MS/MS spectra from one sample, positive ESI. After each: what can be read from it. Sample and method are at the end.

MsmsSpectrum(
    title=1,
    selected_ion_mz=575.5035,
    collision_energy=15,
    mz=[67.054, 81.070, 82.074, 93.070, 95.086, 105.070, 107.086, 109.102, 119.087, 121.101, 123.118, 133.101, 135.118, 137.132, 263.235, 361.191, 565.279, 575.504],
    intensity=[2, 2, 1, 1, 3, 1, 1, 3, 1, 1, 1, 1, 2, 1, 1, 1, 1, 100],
    ann=["C5H7+", "C6H9+", "", "C7H9+", "C7H11+", "C8H9+", "C8H11+", "C8H13+", "C9H11+", "C9H13+", "C9H15+", "C10H13+", "", "C10H17+", "C18H31O+", "", "", "C37H67O4+ (precursor)"]
)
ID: Ion formula probably C37H67O4+. This scan alone may not settle the call. Confidence 0.74. It comes off at 849 s.

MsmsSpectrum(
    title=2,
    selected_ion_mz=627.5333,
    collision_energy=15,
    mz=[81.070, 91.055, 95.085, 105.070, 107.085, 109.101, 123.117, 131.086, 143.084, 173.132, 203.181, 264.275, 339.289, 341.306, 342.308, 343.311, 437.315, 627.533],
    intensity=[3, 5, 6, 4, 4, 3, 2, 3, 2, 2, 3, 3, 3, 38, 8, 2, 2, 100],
    ann=["C6H9+", "C7H7+", "C7H11+", "C8H9+", "C8H11+", "C8H13+", "C9H15+", "C10H11+", "C11H11+", "C13H17+", "C15H23+", "", "C21H39O3+", "C21H41O3+", "", "", "", "C41H71O4+ (precursor)"]
)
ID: Ion formula probably C41H71O4+. It comes off at 849 s.

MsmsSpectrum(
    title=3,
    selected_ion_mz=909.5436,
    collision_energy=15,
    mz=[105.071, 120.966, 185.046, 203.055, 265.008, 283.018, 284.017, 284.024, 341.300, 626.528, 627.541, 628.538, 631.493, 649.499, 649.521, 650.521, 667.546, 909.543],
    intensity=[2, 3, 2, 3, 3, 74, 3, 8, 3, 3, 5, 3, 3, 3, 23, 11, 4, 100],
    ann=["", "C2H2O4P+", "", "C8H11O6+", "", "", "", "", "C21H41O3+", "", "", "", "", "", "", "", "", "C47H83NaO13P+ (precursor)"]
)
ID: Ion C47H83NaO13P+, likely [M+Na]+ of C47H83O13P; structure open. Class: Glycerophospholipids. Confidence 0.80. It comes off at 850 s.

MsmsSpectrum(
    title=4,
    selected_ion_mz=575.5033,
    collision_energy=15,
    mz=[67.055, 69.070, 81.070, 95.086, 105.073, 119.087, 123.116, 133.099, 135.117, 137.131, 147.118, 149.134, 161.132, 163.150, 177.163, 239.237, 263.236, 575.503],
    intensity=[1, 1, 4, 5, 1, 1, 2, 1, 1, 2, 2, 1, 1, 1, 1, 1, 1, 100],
    ann=["C5H7+", "C5H9+", "C6H9+", "C7H11+", "", "C9H11+", "C9H15+", "C10H13+", "C10H15+", "C10H17+", "", "", "C12H17+", "", "C13H21+", "C16H31O+", "C18H31O+", "C37H67O4+ (precursor)"]
)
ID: Ion formula probably C37H67O4+. This scan alone may not settle the call. Confidence 0.74. It comes off at 850 s.

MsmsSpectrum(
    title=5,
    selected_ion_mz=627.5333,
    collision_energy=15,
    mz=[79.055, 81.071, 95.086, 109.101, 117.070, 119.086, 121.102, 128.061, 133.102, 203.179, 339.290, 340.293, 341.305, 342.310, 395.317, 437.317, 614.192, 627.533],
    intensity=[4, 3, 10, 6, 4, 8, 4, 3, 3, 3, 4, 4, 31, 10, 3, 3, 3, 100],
    ann=["C6H7+", "C6H9+", "C7H11+", "C8H13+", "C9H9+", "C9H11+", "C9H13+", "", "C10H13+", "C15H23+", "C21H39O3+", "", "C21H41O3+", "", "C24H43O4+", "", "", "C41H71O4+ (precursor)"]
)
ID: Ion formula probably C41H71O4+. It comes off at 851 s.

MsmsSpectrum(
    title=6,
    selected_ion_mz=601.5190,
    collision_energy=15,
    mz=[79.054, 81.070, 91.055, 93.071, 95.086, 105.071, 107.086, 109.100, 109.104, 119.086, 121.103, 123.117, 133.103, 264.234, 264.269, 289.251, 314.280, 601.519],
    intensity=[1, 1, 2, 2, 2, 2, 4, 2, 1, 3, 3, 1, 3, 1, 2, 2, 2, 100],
    ann=["C6H7+", "C6H9+", "C7H7+", "C7H9+", "C7H11+", "C8H9+", "C8H11+", "C8H13+", "", "C9H11+", "", "C9H15+", "", "", "", "C20H33O+", "", "C39H69O4+ (precursor)"]
)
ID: Ion C39H69O4+, likely [M+H-H2O]+ of C39H70O5; structure open. Confidence 0.74. It comes off at 851 s.

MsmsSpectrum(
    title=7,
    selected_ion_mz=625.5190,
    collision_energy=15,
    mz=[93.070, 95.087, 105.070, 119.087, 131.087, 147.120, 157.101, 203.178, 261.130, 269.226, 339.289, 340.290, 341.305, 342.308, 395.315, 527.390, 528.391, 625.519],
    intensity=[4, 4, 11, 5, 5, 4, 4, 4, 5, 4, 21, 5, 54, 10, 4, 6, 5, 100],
    ann=["C7H9+", "C7H11+", "C8H9+", "", "C10H11+", "", "C12H13+", "C15H23+", "", "C20H29+", "C21H39O3+", "", "C21H41O3+", "", "C24H43O4+", "", "", "C41H69O4+ (precursor)"]
)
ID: Ion formula probably C41H69O4+. Confidence 0.57. It comes off at 851 s.

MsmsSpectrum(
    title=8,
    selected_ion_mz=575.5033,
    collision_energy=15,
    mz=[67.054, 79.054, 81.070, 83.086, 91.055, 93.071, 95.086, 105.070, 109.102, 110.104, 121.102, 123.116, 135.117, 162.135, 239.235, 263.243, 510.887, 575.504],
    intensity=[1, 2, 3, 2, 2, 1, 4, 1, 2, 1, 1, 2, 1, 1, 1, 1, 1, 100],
    ann=["C5H7+", "C6H7+", "C6H9+", "C6H11+", "C7H7+", "C7H9+", "C7H11+", "C8H9+", "C8H13+", "", "C9H13+", "C9H15+", "C10H15+", "", "C16H31O+", "", "", "C37H67O4+ (precursor)"]
)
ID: Ion formula probably C37H67O4+. This scan alone may not settle the call. Confidence 0.74. It comes off at 851 s.

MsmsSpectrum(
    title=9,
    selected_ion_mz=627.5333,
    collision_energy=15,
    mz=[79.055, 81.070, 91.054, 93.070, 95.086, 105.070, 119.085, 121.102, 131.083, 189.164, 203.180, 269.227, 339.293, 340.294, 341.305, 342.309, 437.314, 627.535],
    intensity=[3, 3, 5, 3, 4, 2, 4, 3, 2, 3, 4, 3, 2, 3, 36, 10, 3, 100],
    ann=["C6H7+", "C6H9+", "C7H7+", "C7H9+", "C7H11+", "C8H9+", "C9H11+", "C9H13+", "C10H11+", "C14H21+", "C15H23+", "C20H29+", "", "", "C21H41O3+", "", "", "C41H71O4+ (precursor)"]
)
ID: Ion formula probably C41H71O4+. It comes off at 851 s.

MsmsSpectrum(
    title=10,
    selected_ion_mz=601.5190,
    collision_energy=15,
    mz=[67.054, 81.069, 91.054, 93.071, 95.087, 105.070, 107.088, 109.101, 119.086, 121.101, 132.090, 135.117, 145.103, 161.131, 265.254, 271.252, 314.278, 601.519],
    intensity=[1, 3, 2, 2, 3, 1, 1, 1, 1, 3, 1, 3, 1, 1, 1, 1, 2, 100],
    ann=["C5H7+", "C6H9+", "C7H7+", "C7H9+", "C7H11+", "C8H9+", "", "C8H13+", "C9H11+", "C9H13+", "", "C10H15+", "", "C12H17+", "C18H33O+", "", "", "C39H69O4+ (precursor)"]
)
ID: Ion formula probably C39H69O4+. It comes off at 852 s.

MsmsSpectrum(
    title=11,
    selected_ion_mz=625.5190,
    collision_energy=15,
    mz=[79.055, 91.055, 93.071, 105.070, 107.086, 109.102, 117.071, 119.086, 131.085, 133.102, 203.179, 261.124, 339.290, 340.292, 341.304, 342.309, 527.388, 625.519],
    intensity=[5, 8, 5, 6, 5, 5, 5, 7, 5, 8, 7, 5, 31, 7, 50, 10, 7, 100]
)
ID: Formula candidates: C41H69O4+ 0.47. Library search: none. It comes off at 852 s.

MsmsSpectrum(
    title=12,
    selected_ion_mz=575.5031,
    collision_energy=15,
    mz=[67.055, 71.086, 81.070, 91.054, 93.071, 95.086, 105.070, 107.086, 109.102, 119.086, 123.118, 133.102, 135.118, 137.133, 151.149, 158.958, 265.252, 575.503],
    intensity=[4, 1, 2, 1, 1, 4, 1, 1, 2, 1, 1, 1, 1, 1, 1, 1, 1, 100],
    ann=["C5H7+", "C5H11+", "C6H9+", "C7H7+", "C7H9+", "C7H11+", "C8H9+", "C8H11+", "C8H13+", "C9H11+", "C9H15+", "C10H13+", "C10H15+", "C10H17+", "C11H19+", "", "C18H33O+", "C37H67O4+ (precursor)"]
)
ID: Ion C37H67O4+, likely [M+H-H2O]+ of C37H68O5; structure open. Class: Glycerolipids. Confidence 0.87. It comes off at 852 s.

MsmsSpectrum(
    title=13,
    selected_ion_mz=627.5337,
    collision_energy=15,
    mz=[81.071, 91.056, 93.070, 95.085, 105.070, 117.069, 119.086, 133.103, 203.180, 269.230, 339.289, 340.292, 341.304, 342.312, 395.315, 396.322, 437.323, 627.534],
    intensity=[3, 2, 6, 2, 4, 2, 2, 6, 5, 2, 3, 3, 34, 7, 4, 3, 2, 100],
    ann=["C6H9+", "", "C7H9+", "C7H11+", "C8H9+", "C9H9+", "C9H11+", "", "C15H23+", "", "C21H39O3+", "", "C21H41O3+", "", "C24H43O4+", "", "", "C41H71O4+ (precursor)"]
)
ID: Ion formula probably C41H71O4+. It comes off at 854 s.

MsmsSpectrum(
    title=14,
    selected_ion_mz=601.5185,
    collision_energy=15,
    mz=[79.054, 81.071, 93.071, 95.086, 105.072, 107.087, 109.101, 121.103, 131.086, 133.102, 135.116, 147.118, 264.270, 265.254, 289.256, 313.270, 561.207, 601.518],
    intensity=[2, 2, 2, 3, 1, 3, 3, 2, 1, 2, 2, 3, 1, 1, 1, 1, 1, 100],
    ann=["C6H7+", "C6H9+", "C7H9+", "C7H11+", "", "", "C8H13+", "", "C10H11+", "C10H13+", "C10H15+", "C11H15+", "", "C18H33O+", "", "C19H37O3+", "", "C39H69O4+ (precursor)"]
)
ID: Ion formula probably C39H69O4+. This scan alone may not settle the call. Confidence 0.72. It comes off at 854 s.

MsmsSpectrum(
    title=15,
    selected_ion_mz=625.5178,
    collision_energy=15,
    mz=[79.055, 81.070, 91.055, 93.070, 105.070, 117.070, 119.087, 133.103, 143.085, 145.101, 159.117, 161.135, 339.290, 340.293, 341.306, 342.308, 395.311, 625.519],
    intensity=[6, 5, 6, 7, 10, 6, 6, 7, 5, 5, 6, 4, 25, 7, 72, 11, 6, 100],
    ann=["C6H7+", "C6H9+", "C7H7+", "C7H9+", "C8H9+", "C9H9+", "C9H11+", "", "C11H11+", "C11H13+", "C12H15+", "", "C21H39O3+", "", "C21H41O3+", "", "C24H43O4+", "C41H69O4+ (precursor)"]
)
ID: Ion formula probably C41H69O4+. This spectrum alone may not be enough to confirm it. Confidence 0.50. It comes off at 854 s.

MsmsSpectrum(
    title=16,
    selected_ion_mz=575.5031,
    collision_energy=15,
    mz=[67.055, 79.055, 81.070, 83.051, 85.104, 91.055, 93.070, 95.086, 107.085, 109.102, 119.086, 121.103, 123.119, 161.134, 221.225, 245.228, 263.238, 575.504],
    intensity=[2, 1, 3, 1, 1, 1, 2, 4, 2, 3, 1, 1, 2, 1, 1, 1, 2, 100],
    ann=["C5H7+", "C6H7+", "C6H9+", "", "", "C7H7+", "C7H9+", "C7H11+", "C8H11+", "C8H13+", "C9H11+", "", "", "", "C16H29+", "C18H29+", "C18H31O+", "C37H67O4+ (precursor)"]
)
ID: Ion formula probably C37H67O4+. This scan alone may not settle the call. Confidence 0.74. It comes off at 855 s.

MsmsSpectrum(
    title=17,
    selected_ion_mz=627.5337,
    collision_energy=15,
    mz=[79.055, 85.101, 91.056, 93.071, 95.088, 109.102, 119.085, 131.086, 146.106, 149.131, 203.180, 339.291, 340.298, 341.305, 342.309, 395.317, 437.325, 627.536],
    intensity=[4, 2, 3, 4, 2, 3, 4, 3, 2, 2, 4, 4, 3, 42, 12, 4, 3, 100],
    ann=["C6H7+", "C6H13+", "", "C7H9+", "", "C8H13+", "C9H11+", "C10H11+", "", "C11H17+", "C15H23+", "C21H39O3+", "", "C21H41O3+", "", "C24H43O4+", "", "C41H71O4+ (precursor)"]
)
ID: Ion formula probably C41H71O4+. It comes off at 855 s.

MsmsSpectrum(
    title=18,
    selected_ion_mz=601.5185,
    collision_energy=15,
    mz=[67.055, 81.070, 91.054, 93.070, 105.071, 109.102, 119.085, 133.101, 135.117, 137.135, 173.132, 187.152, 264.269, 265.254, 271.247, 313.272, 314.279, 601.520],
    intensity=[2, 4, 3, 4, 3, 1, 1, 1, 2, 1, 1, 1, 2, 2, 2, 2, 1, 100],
    ann=["C5H7+", "C6H9+", "C7H7+", "C7H9+", "C8H9+", "C8H13+", "C9H11+", "C10H13+", "C10H15+", "", "C13H17+", "", "", "C18H33O+", "", "C19H37O3+", "", "C39H69O4+ (precursor)"]
)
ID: Ion formula probably C39H69O4+. It comes off at 855 s.

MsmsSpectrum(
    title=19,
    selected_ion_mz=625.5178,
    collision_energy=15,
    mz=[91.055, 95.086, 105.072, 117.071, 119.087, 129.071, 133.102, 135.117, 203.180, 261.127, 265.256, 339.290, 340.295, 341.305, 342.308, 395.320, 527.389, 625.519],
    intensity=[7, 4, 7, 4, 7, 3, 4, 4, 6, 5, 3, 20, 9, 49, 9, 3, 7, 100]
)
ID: No confident formula. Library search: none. It comes off at 855 s.

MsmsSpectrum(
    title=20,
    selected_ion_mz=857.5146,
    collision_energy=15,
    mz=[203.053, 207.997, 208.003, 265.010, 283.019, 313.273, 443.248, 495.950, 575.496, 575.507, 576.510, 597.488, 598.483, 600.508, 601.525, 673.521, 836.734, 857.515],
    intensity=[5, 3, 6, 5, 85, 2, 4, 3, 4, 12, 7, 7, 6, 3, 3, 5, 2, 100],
    ann=["", "", "", "", "", "", "", "", "", "C37H67O4+", "", "", "", "", "", "", "", "C43H79NaO13P+ (precursor)"]
)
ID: Ion C43H79NaO13P+, likely [M+Na]+ of C43H79O13P; structure open. Class: Glycerophospholipids. Confidence 0.74. It comes off at 855 s.

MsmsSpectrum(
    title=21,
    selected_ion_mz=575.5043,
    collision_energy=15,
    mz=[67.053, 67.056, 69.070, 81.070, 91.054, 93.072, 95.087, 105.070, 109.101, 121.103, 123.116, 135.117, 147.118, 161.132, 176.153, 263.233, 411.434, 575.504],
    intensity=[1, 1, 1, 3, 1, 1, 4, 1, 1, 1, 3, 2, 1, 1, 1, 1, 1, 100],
    ann=["C5H7+", "", "C5H9+", "C6H9+", "C7H7+", "", "C7H11+", "C8H9+", "C8H13+", "", "C9H15+", "C10H15+", "C11H15+", "C12H17+", "", "C18H31O+", "", "C37H67O4+ (precursor)"]
)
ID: Ion formula probably C37H67O4+. This scan alone may not settle the call. Confidence 0.74. It comes off at 856 s.

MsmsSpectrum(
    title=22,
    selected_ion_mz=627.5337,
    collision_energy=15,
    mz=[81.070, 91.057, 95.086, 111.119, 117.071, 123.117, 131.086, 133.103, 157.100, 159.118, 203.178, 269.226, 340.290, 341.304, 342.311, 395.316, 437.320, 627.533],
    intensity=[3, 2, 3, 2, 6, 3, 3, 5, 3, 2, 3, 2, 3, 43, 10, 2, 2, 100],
    ann=["C6H9+", "", "C7H11+", "", "C9H9+", "C9H15+", "C10H11+", "", "C12H13+", "C12H15+", "C15H23+", "C20H29+", "", "C21H41O3+", "", "C24H43O4+", "", "C41H71O4+ (precursor)"]
)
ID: Ion formula probably C41H71O4+. It comes off at 856 s.

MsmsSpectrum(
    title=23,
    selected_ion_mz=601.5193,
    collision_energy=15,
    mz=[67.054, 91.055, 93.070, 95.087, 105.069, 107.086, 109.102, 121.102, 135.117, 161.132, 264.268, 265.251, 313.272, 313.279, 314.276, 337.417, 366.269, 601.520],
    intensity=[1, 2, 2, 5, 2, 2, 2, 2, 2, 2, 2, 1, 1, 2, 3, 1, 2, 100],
    ann=["C5H7+", "C7H7+", "C7H9+", "C7H11+", "C8H9+", "C8H11+", "C8H13+", "C9H13+", "C10H15+", "C12H17+", "", "C18H33O+", "C19H37O3+", "", "", "", "", "C39H69O4+ (precursor)"]
)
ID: Ion formula probably C39H69O4+. It comes off at 856 s.

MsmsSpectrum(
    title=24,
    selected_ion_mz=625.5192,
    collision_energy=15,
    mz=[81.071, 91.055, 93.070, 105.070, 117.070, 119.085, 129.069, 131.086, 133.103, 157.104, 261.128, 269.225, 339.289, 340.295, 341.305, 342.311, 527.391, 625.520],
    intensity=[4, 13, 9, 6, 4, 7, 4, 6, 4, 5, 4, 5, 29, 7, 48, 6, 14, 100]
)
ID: Formula candidates: C41H69O4+ 0.60. If right, neutral C41H68O4, [M+H]+. If C41H69O4+: fragment formulas: 341.305 C21H41O3+, 339.289 C21H39O3+, 269.225 C20H29+, 261.128 C19H17O+, 131.086 C10H11+, 129.069 C10H9+, 119.085 C9H11+, 117.070 C9H9+, 105.070 C8H9+, 93.070 C7H9+, 91.055 C7H7+, 81.071 C6H9+. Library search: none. It comes off at 856 s.

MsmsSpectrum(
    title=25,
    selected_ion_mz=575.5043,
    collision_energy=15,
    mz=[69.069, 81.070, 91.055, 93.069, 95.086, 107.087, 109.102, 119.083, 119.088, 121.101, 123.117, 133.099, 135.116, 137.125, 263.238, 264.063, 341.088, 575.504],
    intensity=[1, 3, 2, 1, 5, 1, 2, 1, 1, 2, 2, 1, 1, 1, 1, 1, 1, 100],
    ann=["C5H9+", "C6H9+", "C7H7+", "C7H9+", "C7H11+", "C8H11+", "C8H13+", "", "", "C9H13+", "C9H15+", "C10H13+", "C10H15+", "", "C18H31O+", "", "", "C37H67O4+ (precursor)"]
)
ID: Ion C37H67O4+, likely [M+H-H2O]+ of C37H68O5; structure open. Class: Glycerolipids. Confidence 0.85. It comes off at 857 s.

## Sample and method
Instrument: Waters SYNAPT G2-S
